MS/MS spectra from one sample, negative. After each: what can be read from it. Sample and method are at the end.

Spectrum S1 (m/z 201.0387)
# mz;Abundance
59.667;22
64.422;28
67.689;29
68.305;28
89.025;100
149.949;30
Best ion formula, uncertain: C7H6N4NaO2-. Another ion of the same compound would help confirm this. Much of the strong signal is not assigned to this ion. RT = 663 s CE 53.

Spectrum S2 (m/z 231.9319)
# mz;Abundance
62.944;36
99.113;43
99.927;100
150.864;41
Likely inorganic or metal-containing ion. RT = 666 s CE 53.

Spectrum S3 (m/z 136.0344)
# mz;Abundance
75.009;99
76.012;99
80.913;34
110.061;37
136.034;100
Best ion formula, uncertain: C5H3N4O-. What was isolated is the M+1 isotope of that ion. RT = 666 s CE 53.

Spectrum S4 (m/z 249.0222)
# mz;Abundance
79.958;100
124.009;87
Best ion formula, uncertain: C12H9O4S-. RT = 669 s CE 53.

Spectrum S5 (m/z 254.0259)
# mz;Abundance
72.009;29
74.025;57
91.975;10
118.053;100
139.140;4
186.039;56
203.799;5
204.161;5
Unknown. RT = 676 s CE 53.

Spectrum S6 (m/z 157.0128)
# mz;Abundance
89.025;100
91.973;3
Best ion formula, uncertain: C5H2N4NaO-. Another ion of the same compound would help confirm this. Much of the strong signal is not assigned to this ion. RT = 685 s CE 53.

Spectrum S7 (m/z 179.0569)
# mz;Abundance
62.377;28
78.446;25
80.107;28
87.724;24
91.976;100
Best ion formula, uncertain: C7H7N4O2-. A better scan would help confirm this. Much of the strong signal is not assigned to this ion. RT = 689 s CE 53.

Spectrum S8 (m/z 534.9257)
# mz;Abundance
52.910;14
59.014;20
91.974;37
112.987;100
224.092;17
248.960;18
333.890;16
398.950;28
Likely inorganic or metal-containing ion. RT = 695 s CE 53.

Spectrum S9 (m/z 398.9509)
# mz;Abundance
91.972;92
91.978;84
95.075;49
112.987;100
Likely inorganic or metal-containing ion. RT = 698 s CE 53.

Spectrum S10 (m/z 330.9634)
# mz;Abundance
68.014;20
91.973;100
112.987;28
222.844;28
Likely inorganic or metal-containing ion. RT = 699 s CE 53.

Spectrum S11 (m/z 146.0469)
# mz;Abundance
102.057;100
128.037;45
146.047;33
Losses from the precursor: H2O to 128.037, CO2 to 102.057. RT = 702 s CE 53.

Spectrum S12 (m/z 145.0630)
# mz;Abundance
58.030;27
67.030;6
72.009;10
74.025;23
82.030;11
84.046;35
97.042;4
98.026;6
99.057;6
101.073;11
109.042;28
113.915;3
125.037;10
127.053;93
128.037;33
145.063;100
Composition C5H9N2O3-; not identified further. RT = 715 s CE 53.

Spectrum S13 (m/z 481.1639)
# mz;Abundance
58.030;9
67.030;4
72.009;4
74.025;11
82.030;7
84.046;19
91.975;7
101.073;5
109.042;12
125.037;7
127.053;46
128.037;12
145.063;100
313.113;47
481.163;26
Probably not a sample metabolite as such: magnesium adduct ion, MgC15H29N4O12-. RT = 721 s CE 53.

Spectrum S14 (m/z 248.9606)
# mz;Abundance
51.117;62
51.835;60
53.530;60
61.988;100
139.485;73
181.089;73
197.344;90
Likely inorganic or metal-containing ion. A better scan would help confirm this. RT = 724 s CE 53.

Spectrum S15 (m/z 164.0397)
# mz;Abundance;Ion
60.975;25;CHOS-
63.962;100;
67.016;6;
72.009;21;C2H2NO2-
76.970;62;CHO2S-
79.958;61;
100.041;50;C4H6NO2-
149.016;13;
164.040;59;precursor
Likely Methionine sulfoxide, C[S+]([O-])CCC(N)C(=O)O or a close isomer (C5H11NO3S, [M-H]-). RT = 724 s CE 53.
Structure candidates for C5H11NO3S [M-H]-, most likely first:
  Methionine sulfoxide, C[S+]([O-])CCC(N)C(=O)O 0.40
  [(2R)-2-amino-2-carboxyethyl]-ethyl-oxidosulfanium, CC[S+]([O-])CC(N)C(=O)O 0.07
  something else 0.53

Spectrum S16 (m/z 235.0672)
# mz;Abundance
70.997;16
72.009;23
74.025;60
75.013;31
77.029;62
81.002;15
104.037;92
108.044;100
Not annotated. RT = 734 s CE 53.

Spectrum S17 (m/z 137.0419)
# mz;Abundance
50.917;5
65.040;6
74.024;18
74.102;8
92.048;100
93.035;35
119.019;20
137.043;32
No confident match or formula. RT = 738 s CE 53.

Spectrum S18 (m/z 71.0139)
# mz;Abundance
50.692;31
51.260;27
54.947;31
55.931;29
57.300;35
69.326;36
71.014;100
Best ion formula, uncertain: C3H3O2-. Another ion of the same compound would help confirm this. Much of the strong signal is not assigned to this ion. RT = 741 s CE 53.

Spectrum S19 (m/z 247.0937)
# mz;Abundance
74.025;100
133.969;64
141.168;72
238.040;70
Best ion formula, uncertain: C9H15N2O6-. A better scan would help confirm this. Much of the strong signal is not assigned to this ion. RT = 741 s CE 53.

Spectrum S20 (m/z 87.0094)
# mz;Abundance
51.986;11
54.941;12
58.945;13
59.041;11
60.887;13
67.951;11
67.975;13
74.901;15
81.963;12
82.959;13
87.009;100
Likely inorganic or metal-containing ion. RT = 744 s CE 53.

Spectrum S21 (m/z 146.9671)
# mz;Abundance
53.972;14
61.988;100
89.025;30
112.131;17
Likely inorganic or metal-containing ion. A better scan would help confirm this. The spectrum may be mixed. RT = 755 s CE 53.

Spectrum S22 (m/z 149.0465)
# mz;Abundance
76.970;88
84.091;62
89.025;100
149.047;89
Best ion formula, uncertain: C6H5N4O-. Much of the strong signal is not assigned to this ion. RT = 757 s CE 53.

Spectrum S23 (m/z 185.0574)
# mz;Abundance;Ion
82.031;44;C4H4NO-
83.074;16;
84.046;21;C4H6NO-
85.041;36;C3H5N2O-
91.976;22;
141.068;100;C6H9N2O2-
185.058;62;precursor
Ion C7H9N2O4-, likely [M-H]- of C7H10N2O4; structure open. RT = 757 s CE 53.
Structure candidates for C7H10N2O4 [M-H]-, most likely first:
  aspartyl-alanyl-diketopiperazine, CC1NC(=O)C(CC(=O)O)NC1=O 0.07
  O=C(O)CCC1NC(=O)CNC1=O 0.03
  something else 0.90

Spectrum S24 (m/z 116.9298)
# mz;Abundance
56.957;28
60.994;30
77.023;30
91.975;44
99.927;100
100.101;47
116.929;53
Likely inorganic or metal-containing ion. A better scan would help confirm this. The spectrum may be mixed. RT = 758 s CE 53.

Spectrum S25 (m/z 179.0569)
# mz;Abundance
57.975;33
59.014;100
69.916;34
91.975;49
Best ion formula, uncertain: C7H7N4O2-. Much of the strong signal is not assigned to this ion. RT = 761 s CE 53.

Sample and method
Species: Rattus norvegicus
Acquired on: Thermo Q Exactive Orbitrap
Study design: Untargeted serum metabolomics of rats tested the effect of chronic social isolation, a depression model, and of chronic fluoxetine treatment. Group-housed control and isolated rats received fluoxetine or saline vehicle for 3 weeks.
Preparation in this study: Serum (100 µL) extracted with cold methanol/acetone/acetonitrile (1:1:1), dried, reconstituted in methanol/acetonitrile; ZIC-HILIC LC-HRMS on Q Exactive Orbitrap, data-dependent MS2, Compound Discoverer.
Sample metadata: time: 3 weeks treatment; dose: 15 mg/kg/day; material: serum; health: control (group housed); treatment: fluoxetine
Title: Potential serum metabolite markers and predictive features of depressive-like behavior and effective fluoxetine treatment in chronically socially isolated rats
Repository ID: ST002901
